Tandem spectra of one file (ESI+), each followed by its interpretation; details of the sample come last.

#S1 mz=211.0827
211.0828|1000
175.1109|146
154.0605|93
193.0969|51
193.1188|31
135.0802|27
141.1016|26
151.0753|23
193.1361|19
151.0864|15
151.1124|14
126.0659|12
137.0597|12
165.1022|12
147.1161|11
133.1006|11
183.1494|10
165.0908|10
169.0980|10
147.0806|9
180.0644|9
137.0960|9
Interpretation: Ion C8H11N4O3+, likely [M+H]+ of C8H10N4O3; structure open. RT = 146 s

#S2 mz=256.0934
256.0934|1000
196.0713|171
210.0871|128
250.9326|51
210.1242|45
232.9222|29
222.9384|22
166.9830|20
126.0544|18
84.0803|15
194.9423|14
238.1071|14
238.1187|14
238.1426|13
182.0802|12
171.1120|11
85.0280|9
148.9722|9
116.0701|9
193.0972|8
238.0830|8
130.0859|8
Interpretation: Neutral losses: CH2O2 to 210.0871, C2H4O2 to 196.0713. Tentative formulas, best first: C10H14N3O5+, score 0.71. Top candidate: [M+H]+ of C10H13N3O5. Under C10H14N3O5+: fragment formulas: 210.0871 C9H12N3O3+, 196.0713 C8H10N3O3+, 182.0802 C9H12NO3+, 130.0859 C6H12NO2+, 126.0544 C6H8NO2+, 116.0701 C5H10NO2+, 85.0280 C4H5O2+, 84.0803 C5H10N+. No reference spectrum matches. RT = 52 s

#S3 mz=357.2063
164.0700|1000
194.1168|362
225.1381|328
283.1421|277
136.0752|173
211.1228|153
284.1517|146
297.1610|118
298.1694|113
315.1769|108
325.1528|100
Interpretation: Ion formula probably C22H29O4+. Another ion of the same compound would help confirm this. RT = 405 s

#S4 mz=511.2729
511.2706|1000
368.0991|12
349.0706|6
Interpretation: Composition C21H44NaO12+; not identified further. Another ion of the same compound would help confirm this. RT = 213 s

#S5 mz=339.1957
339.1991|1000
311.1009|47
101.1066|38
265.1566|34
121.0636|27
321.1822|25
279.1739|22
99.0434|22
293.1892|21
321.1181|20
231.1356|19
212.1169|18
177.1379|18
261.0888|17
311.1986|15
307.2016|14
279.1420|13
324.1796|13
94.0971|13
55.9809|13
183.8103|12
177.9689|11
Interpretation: Neutral losses: CO to 311.1986, CH2O2 to 293.1892, C2H4O2 to 279.1739. Low-mass fragments fit 101.1066 C5H13N2+, 99.0434 C5H7O2+. Formula: undetermined. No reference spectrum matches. RT = 406 s

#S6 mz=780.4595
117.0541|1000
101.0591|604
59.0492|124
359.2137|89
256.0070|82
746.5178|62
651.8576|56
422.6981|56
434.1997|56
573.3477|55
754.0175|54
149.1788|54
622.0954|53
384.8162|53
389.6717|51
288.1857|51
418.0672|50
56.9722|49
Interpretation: Low-mass fragments fit 117.0541 C5H9O3+, 101.0591 C5H9O2+, 59.0492 C3H7O+. Formula: undetermined. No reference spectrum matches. RT = 372 s

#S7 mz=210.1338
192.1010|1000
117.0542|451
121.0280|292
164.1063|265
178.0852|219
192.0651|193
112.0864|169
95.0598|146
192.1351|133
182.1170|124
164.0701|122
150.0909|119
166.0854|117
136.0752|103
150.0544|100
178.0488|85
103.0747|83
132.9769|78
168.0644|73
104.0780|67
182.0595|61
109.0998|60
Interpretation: Composition C8H20NO5+; not identified further. Another ion of the same compound would help confirm this. RT = 184 s

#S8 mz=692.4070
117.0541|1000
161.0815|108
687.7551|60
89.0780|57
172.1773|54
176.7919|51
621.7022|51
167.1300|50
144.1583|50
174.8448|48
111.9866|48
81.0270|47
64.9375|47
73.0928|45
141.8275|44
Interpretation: Ion C30H62NO16+, likely [M+NH4]+ of C30H58O16; structure open. A better scan would help confirm this. RT = 328 s.
Annotated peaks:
- 117.0541 = C5H9O3+
Chance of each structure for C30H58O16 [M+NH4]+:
- CCOC(=O)CCOCCOCCOCCOCCOCCOCCOCCOCCOCCOCCOCCOCC(=O)OC (27%)
- COC(=O)CCOCCOCCOCCOCCOCCOCCOCCOCCOCCOCCOCCOCCC(=O)OC (7%)
- CCOC(=O)CCOCCOCCOCCOCCOCCOCCOCCOCCOCCOCCOCCOCCC(=O)O (4%)
- COC(=O)COCCOCCOCCOCCOCCOCCOCCOCCOCCOCCOCCOCCOCC1CO1 (in silico) (4%)
- something else (58%)

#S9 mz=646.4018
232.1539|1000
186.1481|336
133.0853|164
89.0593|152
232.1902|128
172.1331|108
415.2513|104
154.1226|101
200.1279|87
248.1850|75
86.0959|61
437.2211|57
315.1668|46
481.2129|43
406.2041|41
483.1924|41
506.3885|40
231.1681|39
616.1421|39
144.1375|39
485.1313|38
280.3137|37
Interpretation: Ion formula probably C29H60NO14+. RT = 209 s.
Annotated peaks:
- 415.2513 = C18H39O10+
- 248.1850 = C12H26NO4+
- 232.1902 = C12H26NO3+
- 232.1539 = C11H22NO4+
- 200.1279 = C10H18NO3+
- 186.1481 = C10H20NO2+
- 172.1331 = C9H18NO2+
- 154.1226 = C9H16NO+
- 89.0593 = C4H9O2+
- 86.0959 = C5H12N+

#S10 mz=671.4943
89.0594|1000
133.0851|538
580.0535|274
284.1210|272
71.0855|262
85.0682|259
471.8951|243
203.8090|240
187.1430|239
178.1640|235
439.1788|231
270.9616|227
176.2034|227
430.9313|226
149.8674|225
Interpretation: [M+H]+ of C34H70O12; a weak lead is CCCCCCCCCOCCOCCOCCOCCOCCOCCOCCOCCOCCOCCOCCOCCC or something close to it. RT = 604 s

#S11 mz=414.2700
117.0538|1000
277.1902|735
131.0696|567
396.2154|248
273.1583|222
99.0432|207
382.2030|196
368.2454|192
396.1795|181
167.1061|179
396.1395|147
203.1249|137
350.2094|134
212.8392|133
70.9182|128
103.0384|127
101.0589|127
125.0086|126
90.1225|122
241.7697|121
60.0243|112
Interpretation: Composition C18H40NO9+; not identified further. A better scan would help confirm this. RT = 309 s

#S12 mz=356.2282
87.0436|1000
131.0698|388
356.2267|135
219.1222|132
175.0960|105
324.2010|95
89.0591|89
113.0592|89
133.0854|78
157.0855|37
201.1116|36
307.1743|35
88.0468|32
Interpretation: Ion C15H34NO8+, likely [M+NH4]+ of C15H30O8; structure open. RT = 238 s.
Annotated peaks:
- 356.2267 = precursor
- 324.2010 = C14H30NO7+ (loss of CH4O)
- 175.0960 = C8H15O4+
- 131.0698 = C6H11O3+
- 113.0592 = C6H9O2+
- 89.0591 = C4H9O2+
- 87.0436 = C4H7O2+

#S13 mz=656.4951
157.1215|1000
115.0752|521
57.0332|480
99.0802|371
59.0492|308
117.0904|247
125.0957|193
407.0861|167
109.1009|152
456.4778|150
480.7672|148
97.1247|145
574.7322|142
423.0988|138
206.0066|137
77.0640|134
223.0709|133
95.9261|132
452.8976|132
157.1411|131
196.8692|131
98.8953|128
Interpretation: Ion C33H70NO11+, likely [M+NH4]+ of C33H66O11; structure open. Class: Organooxygen compounds. A better scan would help confirm this. RT = 585 s.
Annotated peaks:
- 157.1215 = C9H17O2+
- 125.0957 = C8H13O+
- 117.0904 = C6H13O2+
- 115.0752 = C6H11O2+
- 109.1009 = C8H13+
- 99.0802 = C6H11O+
- 59.0492 = C3H7O+
- 57.0332 = C3H5O+
Chance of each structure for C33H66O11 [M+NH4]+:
- C=CCOCC(C)OCC(C)OCC(C)OCC(C)OCC(C)OCC(C)OCC(C)OCC(C)OCC(C)OCC(C)O (in silico) (9%)
- C=CCOC(C)COC(C)COC(C)COC(C)COC(C)COC(C)COC(C)COC(C)COC(C)COC(C)CO (in silico) (7%)
- CCC(C)(C)C(=O)OCC(C)OCC(C)OCC(C)OCC(C)OCC(C)OCC(C)OCC(C)OCC(C)OCC(C)O (3%)
- C=CCOCCCOCCCOCCCOCCCOCCCOCCCOCCCOCCCOCCCOCC(C)O (3%)
- something else (78%)

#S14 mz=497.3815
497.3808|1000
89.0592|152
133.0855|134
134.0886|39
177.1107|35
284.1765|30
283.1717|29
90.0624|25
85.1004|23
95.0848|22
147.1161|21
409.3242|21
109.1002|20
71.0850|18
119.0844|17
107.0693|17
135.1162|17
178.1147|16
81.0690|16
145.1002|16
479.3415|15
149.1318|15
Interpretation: Low-mass fragments fit 149.1318 C11H17+, 147.1161 C11H15+, 145.1002 C11H13+, 135.1162 C10H15+, 109.1002 C8H13+, 95.0848 C7H11+, 89.0592 C4H9O2+, 85.1004 C6H13+, 71.0850 C5H11+. Possible markers: 89.0592 (polyethylene glycol unit). Formula: undetermined. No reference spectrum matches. RT = 699 s

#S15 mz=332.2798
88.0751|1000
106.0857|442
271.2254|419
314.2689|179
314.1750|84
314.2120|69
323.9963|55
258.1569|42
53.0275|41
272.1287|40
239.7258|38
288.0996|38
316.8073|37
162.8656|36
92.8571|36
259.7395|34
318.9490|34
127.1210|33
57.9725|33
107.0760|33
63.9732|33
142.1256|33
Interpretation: Ion C18H38NO4+, likely [M+H]+ of C18H37NO4; structure open. A better scan would help confirm this. RT = 412 s.
Annotated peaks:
- 271.2254 = C16H31O3+ (loss of C2H7NO)
- 106.0857 = C4H12NO2+
- 88.0751 = C4H10NO+

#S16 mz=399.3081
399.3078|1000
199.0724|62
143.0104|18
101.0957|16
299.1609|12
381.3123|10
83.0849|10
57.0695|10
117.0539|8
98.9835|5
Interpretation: Low-mass fragments fit 117.0539 C5H9O3+, 101.0957 C6H13O+, 83.0849 C6H11+, 57.0695 C4H9+. Formula: undetermined. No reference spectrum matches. RT = 736 s

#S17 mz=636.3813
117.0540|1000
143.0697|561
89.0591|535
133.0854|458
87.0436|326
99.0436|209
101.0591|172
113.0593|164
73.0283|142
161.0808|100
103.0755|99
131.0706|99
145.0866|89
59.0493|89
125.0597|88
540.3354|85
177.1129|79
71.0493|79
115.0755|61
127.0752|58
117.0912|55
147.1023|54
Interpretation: Ion formula probably C27H58NO15+. This spectrum alone may not be enough to confirm it. RT = 330 s.
Annotated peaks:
- 540.3354 = C25H50NO11+ (loss of C2H8O4)
- 161.0808 = C7H13O4+
- 143.0697 = C7H11O3+
- 131.0706 = C6H11O3+
- 127.0752 = C7H11O2+
- 125.0597 = C7H9O2+
- 117.0912 = C6H13O2+
- 117.0540 = C5H9O3+
- 115.0755 = C6H11O2+
- 113.0593 = C6H9O2+
- 103.0755 = C5H11O2+
- 101.0591 = C5H9O2+
- 99.0436 = C5H7O2+
- 89.0591 = C4H9O2+
- 87.0436 = C4H7O2+
- 73.0283 = C3H5O2+
- 71.0493 = C4H7O+
- 59.0493 = C3H7O+
Chance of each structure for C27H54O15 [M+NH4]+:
- O=C(O)CCOCCOCCOCCOCCOCCOCCOCCOCCOCCOCCOCCOCCO (8%)
- COC(=O)COCCOCCOCCOCCOCCOCCOCCOCCOCCOCCOCCOCCO (8%)
- something else (84%)

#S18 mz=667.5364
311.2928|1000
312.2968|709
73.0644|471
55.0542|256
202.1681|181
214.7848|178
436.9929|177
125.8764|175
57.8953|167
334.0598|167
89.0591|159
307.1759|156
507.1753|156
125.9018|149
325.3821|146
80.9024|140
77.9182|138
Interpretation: Composition C36H75O10+; not identified further. A better scan would help confirm this. RT = 661 s

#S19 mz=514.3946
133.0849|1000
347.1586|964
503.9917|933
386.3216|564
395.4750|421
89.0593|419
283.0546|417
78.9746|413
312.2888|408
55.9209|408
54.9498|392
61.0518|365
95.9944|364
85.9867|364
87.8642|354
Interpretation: Composition C25H56NO9+; not identified further. A better scan would help confirm this. RT = 545 s

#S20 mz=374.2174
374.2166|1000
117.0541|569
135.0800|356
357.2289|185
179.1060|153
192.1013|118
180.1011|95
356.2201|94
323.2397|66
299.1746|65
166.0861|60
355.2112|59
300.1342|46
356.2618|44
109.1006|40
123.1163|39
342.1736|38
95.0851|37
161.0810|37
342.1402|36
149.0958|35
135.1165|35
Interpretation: Ion formula probably C18H32NO7+. RT = 458 s.
Annotated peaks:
- 374.2166 = precursor
- 192.1013 = C11H14NO2+
- 180.1011 = C10H14NO2+
- 179.1060 = C11H15O2+
- 166.0861 = C9H12NO2+
- 161.0810 = C7H13O4+
- 149.0958 = C10H13O+
- 135.1165 = C10H15+
- 135.0800 = C9H11O+
- 123.1163 = C9H15+
- 117.0541 = C5H9O3+
- 109.1006 = C8H13+
- 95.0851 = C7H11+

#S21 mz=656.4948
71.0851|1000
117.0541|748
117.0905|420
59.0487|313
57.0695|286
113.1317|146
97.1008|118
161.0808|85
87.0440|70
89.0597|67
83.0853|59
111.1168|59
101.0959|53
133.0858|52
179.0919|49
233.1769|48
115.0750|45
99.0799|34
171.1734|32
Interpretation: Ion formula probably C33H70NO11+. This spectrum alone may not be enough to confirm it. RT = 646 s.
Annotated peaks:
- 161.0808 = C7H13O4+
- 117.0905 = C6H13O2+
- 117.0541 = C5H9O3+
- 115.0750 = C6H11O2+
- 113.1317 = C8H17+
- 111.1168 = C8H15+
- 101.0959 = C6H13O+
- 97.1008 = C7H13+
- 89.0597 = C4H9O2+
- 87.0440 = C4H7O2+
- 83.0853 = C6H11+
- 71.0851 = C5H11+
- 59.0487 = C3H7O+
- 57.0695 = C4H9+

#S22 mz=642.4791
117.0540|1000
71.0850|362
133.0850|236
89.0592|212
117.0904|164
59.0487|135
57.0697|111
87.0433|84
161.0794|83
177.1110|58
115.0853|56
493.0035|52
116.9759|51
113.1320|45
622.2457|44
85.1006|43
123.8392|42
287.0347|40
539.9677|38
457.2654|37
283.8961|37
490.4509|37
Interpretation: [M+NH4]+ of C32H64O11; a weak lead is CCCCCCCCCCCCCOCCOCCOCCOCCOCCOCCOCCOCCOCC(=O)OC or something close to it. Class: Carboxylic acids and derivatives. RT = 635 s.
Annotated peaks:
- 177.1110 = C8H17O4+
- 161.0794 = C7H13O4+
- 117.0904 = C6H13O2+
- 117.0540 = C5H9O3+
- 113.1320 = C8H17+
- 89.0592 = C4H9O2+
- 87.0433 = C4H7O2+
- 85.1006 = C6H13+
- 71.0850 = C5H11+
- 59.0487 = C3H7O+
- 57.0697 = C4H9+
Chance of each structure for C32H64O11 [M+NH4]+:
- CCCCCCCCCCCCCOCCOCCOCCOCCOCCOCCOCCOCCOCC(=O)OC (50%)
- something else (50%)

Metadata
Source given for the study: environmental samples
Instrument: LTQ Orbitrap Elite
Sample: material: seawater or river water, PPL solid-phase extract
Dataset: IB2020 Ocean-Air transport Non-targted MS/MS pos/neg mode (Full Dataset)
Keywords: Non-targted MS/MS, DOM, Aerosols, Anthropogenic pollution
